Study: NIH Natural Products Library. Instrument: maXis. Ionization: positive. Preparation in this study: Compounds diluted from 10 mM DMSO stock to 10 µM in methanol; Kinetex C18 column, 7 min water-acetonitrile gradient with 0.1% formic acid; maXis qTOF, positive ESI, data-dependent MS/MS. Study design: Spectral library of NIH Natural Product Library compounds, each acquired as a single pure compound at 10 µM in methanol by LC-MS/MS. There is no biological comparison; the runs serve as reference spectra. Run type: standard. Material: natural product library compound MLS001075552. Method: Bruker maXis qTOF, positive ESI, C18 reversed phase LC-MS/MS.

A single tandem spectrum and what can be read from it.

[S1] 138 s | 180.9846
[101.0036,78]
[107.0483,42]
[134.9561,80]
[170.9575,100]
Best ion formula, uncertain: C2H5N4O2S2+.
